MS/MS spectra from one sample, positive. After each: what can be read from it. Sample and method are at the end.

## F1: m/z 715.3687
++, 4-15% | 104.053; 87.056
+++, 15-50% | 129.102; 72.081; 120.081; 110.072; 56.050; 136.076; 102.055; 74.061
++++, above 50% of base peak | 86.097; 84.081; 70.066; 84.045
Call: Fragments with one fitting formula: 120.081 C8H10N+, 110.072 C5H8N3+, 102.055 C4H8NO2+, 87.056 C3H7N2O+, 86.097 C5H12N+, 84.081 C5H10N+, 84.045 C4H6NO+, 74.061 C3H8NO+, 72.081 C4H10N+, 70.066 C4H8N+, 56.050 C3H6N+. Formula candidates: C41H55N4O3S2+ 0.21. Elutes at 2.6 min.

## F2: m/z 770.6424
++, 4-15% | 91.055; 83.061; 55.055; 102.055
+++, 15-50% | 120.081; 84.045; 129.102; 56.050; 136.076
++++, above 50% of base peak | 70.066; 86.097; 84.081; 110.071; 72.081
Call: Fragments with one fitting formula: 120.081 C8H10N+, 110.071 C5H8N3+, 102.055 C4H8NO2+, 91.055 C7H7+, 86.097 C5H12N+, 84.081 C5H10N+, 84.045 C4H6NO+, 83.061 C4H7N2+, 72.081 C4H10N+, 70.066 C4H8N+, 56.050 C3H6N+, 55.055 C4H7+. Elutes at 2.6 min.

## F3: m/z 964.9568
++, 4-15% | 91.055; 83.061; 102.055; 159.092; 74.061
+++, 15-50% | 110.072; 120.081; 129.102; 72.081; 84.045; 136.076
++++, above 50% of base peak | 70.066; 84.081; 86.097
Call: Fragments with one fitting formula: 159.092 C10H11N2+, 120.081 C8H10N+, 110.072 C5H8N3+, 102.055 C4H8NO2+, 91.055 C7H7+, 86.097 C5H12N+, 84.081 C5H10N+, 84.045 C4H6NO+, 83.061 C4H7N2+, 74.061 C3H8NO+, 72.081 C4H10N+, 70.066 C4H8N+. Elutes at 2.6 min.

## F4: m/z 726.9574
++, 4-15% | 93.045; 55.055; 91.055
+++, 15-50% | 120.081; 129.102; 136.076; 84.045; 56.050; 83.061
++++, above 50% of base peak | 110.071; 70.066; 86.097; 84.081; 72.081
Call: Fragments with one fitting formula: 120.081 C8H10N+, 110.071 C5H8N3+, 93.045 C5H5N2+, 91.055 C7H7+, 86.097 C5H12N+, 84.081 C5H10N+, 84.045 C4H6NO+, 83.061 C4H7N2+, 72.081 C4H10N+, 70.066 C4H8N+, 56.050 C3H6N+, 55.055 C4H7+. Elutes at 2.6 min.

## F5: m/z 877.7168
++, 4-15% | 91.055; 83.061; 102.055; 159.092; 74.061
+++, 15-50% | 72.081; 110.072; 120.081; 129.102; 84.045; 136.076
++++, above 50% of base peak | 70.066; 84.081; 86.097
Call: Fragments with one fitting formula: 159.092 C10H11N2+, 120.081 C8H10N+, 110.072 C5H8N3+, 102.055 C4H8NO2+, 91.055 C7H7+, 86.097 C5H12N+, 84.081 C5H10N+, 84.045 C4H6NO+, 83.061 C4H7N2+, 74.061 C3H8NO+, 72.081 C4H10N+, 70.066 C4H8N+. Elutes at 2.6 min.

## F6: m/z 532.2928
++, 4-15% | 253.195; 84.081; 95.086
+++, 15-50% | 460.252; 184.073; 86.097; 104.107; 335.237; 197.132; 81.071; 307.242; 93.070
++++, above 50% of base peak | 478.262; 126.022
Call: Formula candidates: C26H46NO8S+ 0.78. Assuming C26H46NO8S+: assigned ions: 478.262 C26H40NO5S+, 460.252 C26H38NO4S+, 335.237 C24H31O+, 307.242 C23H31+, 253.195 C19H25+, 197.132 C15H17+, 126.022 C2H8NO3S+, 104.107 C5H14NO+, 95.086 C7H11+, 93.070 C7H9+, 86.097 C5H12N+, 84.081 C5H10N+, 81.071 C6H9+. Elutes at 2.6 min.

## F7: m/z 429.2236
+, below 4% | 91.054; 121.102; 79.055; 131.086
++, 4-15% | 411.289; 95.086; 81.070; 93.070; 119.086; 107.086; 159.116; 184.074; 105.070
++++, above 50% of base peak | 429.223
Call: Fragments with one fitting formula: 159.116 C12H15+, 131.086 C10H11+, 121.102 C9H13+, 119.086 C9H11+, 107.086 C8H11+, 105.070 C8H9+, 95.086 C7H11+, 93.070 C7H9+, 91.054 C7H7+, 81.070 C6H9+, 79.055 C6H7+. Elutes at 2.8 min.

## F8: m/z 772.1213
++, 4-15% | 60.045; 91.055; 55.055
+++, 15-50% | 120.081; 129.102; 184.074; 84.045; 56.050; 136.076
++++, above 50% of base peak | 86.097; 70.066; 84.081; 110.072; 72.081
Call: Fragments with one fitting formula: 120.081 C8H10N+, 110.072 C5H8N3+, 91.055 C7H7+, 86.097 C5H12N+, 84.081 C5H10N+, 84.045 C4H6NO+, 72.081 C4H10N+, 70.066 C4H8N+, 60.045 C2H6NO+, 56.050 C3H6N+, 55.055 C4H7+. Elutes at 2.8 min.

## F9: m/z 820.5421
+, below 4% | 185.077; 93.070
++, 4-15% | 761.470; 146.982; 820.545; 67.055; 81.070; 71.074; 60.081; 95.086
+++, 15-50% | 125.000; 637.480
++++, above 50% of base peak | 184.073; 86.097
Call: Precursor loses C3H9N to 761.470. Fragments with one fitting formula: 95.086 C7H11+, 86.097 C5H12N+, 81.070 C6H9+, 67.055 C5H7+, 60.081 C3H10N+. Elutes at 3.3 min.

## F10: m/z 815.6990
++, 4-15% | 102.055 [C4H8NO2+]; 83.061 [C4H7N2+]; 91.055 [C7H7+]; 159.092 [C10H11N2+]
+++, 15-50% | 72.081 [C4H10N+]; 129.102 [C6H13N2O+]; 120.081 [C8H10N+]; 84.045 [C4H6NO+]; 184.073 [C5H15NO4P+]; 136.076 [C8H10NO+]
++++, above 50% of base peak | 70.066 [C4H8N+]; 86.097 [C5H12N+]; 84.081 [C5H10N+]; 110.072
Call: Likely the lipid SM 42:1;O2 (C47H95N2O6P, [M+H]+). Elutes at 5.9 min.

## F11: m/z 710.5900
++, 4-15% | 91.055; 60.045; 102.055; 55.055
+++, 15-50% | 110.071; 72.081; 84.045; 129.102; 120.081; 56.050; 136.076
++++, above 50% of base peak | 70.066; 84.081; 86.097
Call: Fragments with one fitting formula: 120.081 C8H10N+, 110.071 C5H8N3+, 102.055 C4H8NO2+, 91.055 C7H7+, 86.097 C5H12N+, 84.081 C5H10N+, 84.045 C4H6NO+, 72.081 C4H10N+, 70.066 C4H8N+, 60.045 C2H6NO+, 56.050 C3H6N+, 55.055 C4H7+. Elutes at 5.9 min.

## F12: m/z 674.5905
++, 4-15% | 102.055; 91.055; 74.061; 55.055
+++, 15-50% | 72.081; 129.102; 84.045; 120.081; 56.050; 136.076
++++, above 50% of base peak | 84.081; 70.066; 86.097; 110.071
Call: Fragments with one fitting formula: 120.081 C8H10N+, 110.071 C5H8N3+, 102.055 C4H8NO2+, 91.055 C7H7+, 86.097 C5H12N+, 84.081 C5H10N+, 84.045 C4H6NO+, 74.061 C3H8NO+, 72.081 C4H10N+, 70.066 C4H8N+, 56.050 C3H6N+, 55.055 C4H7+. Elutes at 5.9 min.

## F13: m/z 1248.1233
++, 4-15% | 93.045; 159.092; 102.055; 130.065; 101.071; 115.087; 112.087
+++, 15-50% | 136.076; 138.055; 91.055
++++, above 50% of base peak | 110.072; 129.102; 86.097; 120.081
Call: Fragments with one fitting formula: 159.092 C10H11N2+, 130.065 C9H8N+, 120.081 C8H10N+, 115.087 C5H11N2O+, 112.087 C5H10N3+, 110.072 C5H8N3+, 102.055 C4H8NO2+, 101.071 C4H9N2O+, 93.045 C5H5N2+, 91.055 C7H7+, 86.097 C5H12N+. Elutes at 5.9 min.

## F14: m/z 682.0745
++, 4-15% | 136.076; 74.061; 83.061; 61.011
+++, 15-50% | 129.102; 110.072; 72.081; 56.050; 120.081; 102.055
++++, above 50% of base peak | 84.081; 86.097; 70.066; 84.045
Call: Fragments with one fitting formula: 120.081 C8H10N+, 110.072 C5H8N3+, 102.055 C4H8NO2+, 86.097 C5H12N+, 84.081 C5H10N+, 84.045 C4H6NO+, 83.061 C4H7N2+, 74.061 C3H8NO+, 72.081 C4H10N+, 70.066 C4H8N+, 56.050 C3H6N+. Elutes at 5.9 min.

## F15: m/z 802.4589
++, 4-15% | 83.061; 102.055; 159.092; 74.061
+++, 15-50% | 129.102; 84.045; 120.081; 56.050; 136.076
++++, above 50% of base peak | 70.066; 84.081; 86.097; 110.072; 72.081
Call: Fragments with one fitting formula: 159.092 C10H11N2+, 120.081 C8H10N+, 110.072 C5H8N3+, 102.055 C4H8NO2+, 86.097 C5H12N+, 84.081 C5H10N+, 84.045 C4H6NO+, 83.061 C4H7N2+, 74.061 C3H8NO+, 72.081 C4H10N+, 70.066 C4H8N+, 56.050 C3H6N+. Elutes at 5.9 min.

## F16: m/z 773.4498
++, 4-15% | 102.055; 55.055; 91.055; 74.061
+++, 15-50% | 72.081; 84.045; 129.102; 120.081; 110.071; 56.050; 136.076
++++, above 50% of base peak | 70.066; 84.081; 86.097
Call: Fragments with one fitting formula: 120.081 C8H10N+, 110.071 C5H8N3+, 102.055 C4H8NO2+, 91.055 C7H7+, 86.097 C5H12N+, 84.081 C5H10N+, 84.045 C4H6NO+, 74.061 C3H8NO+, 72.081 C4H10N+, 70.066 C4H8N+, 56.050 C3H6N+, 55.055 C4H7+. Elutes at 6.0 min.

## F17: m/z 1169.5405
++, 4-15% | 91.055 [C7H7+]; 83.061 [C4H7N2+]; 102.055 [C4H8NO2+]; 103.055 [C8H7+]; 115.087 [C5H11N2O+]; 101.071 [C4H9N2O+]; 159.092 [C10H11N2+]
+++, 15-50% | 129.102 [C6H13N2O+]; 84.045 [C4H6NO+]; 136.076 [C8H10NO+]
++++, above 50% of base peak | 84.081 [C5H10N+]; 86.097 [C5H12N+]; 110.071 [C5H8N3+]; 120.081 [C8H10N+]
Call: Ion formula probably C57H77N12O13S+. Elutes at 6.0 min.

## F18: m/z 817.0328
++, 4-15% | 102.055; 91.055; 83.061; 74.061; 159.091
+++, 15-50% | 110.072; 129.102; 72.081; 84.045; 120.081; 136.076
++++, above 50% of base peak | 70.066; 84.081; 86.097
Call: Fragments with one fitting formula: 159.091 C10H11N2+, 120.081 C8H10N+, 110.072 C5H8N3+, 102.055 C4H8NO2+, 91.055 C7H7+, 86.097 C5H12N+, 84.081 C5H10N+, 84.045 C4H6NO+, 83.061 C4H7N2+, 74.061 C3H8NO+, 72.081 C4H10N+, 70.066 C4H8N+. Elutes at 6.0 min.

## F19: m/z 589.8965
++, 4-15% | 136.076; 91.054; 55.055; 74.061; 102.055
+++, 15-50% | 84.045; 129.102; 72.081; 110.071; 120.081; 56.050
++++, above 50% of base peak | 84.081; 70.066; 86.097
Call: Fragments with one fitting formula: 120.081 C8H10N+, 110.071 C5H8N3+, 102.055 C4H8NO2+, 91.054 C7H7+, 86.097 C5H12N+, 84.081 C5H10N+, 84.045 C4H6NO+, 74.061 C3H8NO+, 72.081 C4H10N+, 70.066 C4H8N+, 56.050 C3H6N+, 55.055 C4H7+. Elutes at 6.0 min.

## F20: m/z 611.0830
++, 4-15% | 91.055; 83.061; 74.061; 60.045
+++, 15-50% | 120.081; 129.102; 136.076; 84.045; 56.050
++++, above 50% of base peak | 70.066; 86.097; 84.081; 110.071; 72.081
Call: Fragments with one fitting formula: 120.081 C8H10N+, 110.071 C5H8N3+, 91.055 C7H7+, 86.097 C5H12N+, 84.081 C5H10N+, 84.045 C4H6NO+, 83.061 C4H7N2+, 74.061 C3H8NO+, 72.081 C4H10N+, 70.066 C4H8N+, 60.045 C2H6NO+, 56.050 C3H6N+. Elutes at 6.0 min.

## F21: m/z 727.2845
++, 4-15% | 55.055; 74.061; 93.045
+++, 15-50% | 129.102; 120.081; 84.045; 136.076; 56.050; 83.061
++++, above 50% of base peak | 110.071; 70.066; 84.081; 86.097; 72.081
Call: Fragments with one fitting formula: 120.081 C8H10N+, 110.071 C5H8N3+, 93.045 C5H5N2+, 86.097 C5H12N+, 84.081 C5H10N+, 84.045 C4H6NO+, 83.061 C4H7N2+, 74.061 C3H8NO+, 72.081 C4H10N+, 70.066 C4H8N+, 56.050 C3H6N+, 55.055 C4H7+. Formula candidates: C28H47N4O18+ 0.16. Elutes at 6.1 min.

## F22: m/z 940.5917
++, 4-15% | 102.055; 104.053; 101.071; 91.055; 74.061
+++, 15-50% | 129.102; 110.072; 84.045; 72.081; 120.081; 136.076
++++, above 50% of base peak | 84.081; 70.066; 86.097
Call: Fragments with one fitting formula: 120.081 C8H10N+, 110.072 C5H8N3+, 102.055 C4H8NO2+, 101.071 C4H9N2O+, 91.055 C7H7+, 86.097 C5H12N+, 84.081 C5H10N+, 84.045 C4H6NO+, 74.061 C3H8NO+, 72.081 C4H10N+, 70.066 C4H8N+. Elutes at 6.1 min.

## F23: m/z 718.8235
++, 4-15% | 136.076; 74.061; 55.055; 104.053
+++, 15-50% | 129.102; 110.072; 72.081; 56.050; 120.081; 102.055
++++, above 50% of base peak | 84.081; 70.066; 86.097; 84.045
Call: Fragments with one fitting formula: 120.081 C8H10N+, 110.072 C5H8N3+, 102.055 C4H8NO2+, 86.097 C5H12N+, 84.081 C5H10N+, 84.045 C4H6NO+, 74.061 C3H8NO+, 72.081 C4H10N+, 70.066 C4H8N+, 56.050 C3H6N+, 55.055 C4H7+. Elutes at 6.1 min.

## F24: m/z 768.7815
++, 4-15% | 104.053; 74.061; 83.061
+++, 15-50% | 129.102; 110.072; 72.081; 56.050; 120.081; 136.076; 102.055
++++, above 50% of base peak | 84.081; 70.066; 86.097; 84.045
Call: Fragments with one fitting formula: 120.081 C8H10N+, 110.072 C5H8N3+, 102.055 C4H8NO2+, 86.097 C5H12N+, 84.081 C5H10N+, 84.045 C4H6NO+, 83.061 C4H7N2+, 74.061 C3H8NO+, 72.081 C4H10N+, 70.066 C4H8N+, 56.050 C3H6N+. Elutes at 6.1 min.

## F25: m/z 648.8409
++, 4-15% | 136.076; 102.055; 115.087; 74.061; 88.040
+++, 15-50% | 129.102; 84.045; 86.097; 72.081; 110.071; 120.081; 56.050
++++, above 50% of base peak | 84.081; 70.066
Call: Fragments with one fitting formula: 120.081 C8H10N+, 115.087 C5H11N2O+, 110.071 C5H8N3+, 102.055 C4H8NO2+, 88.040 C3H6NO2+, 86.097 C5H12N+, 84.081 C5H10N+, 84.045 C4H6NO+, 74.061 C3H8NO+, 72.081 C4H10N+, 70.066 C4H8N+, 56.050 C3H6N+. Elutes at 6.1 min.

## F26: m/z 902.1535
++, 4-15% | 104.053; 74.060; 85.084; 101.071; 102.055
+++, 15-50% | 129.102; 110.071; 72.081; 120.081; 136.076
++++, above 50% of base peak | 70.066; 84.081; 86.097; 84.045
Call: Fragments with one fitting formula: 120.081 C8H10N+, 110.071 C5H8N3+, 102.055 C4H8NO2+, 101.071 C4H9N2O+, 86.097 C5H12N+, 84.081 C5H10N+, 84.045 C4H6NO+, 74.060 C3H8NO+, 72.081 C4H10N+, 70.066 C4H8N+. Elutes at 6.2 min.

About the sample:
Species: Golden Syrian hamster
MS platform: Q Exactive Plus
Material: liver
Treatment: antibiotics
Method: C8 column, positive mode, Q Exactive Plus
Health: uninfected
Project: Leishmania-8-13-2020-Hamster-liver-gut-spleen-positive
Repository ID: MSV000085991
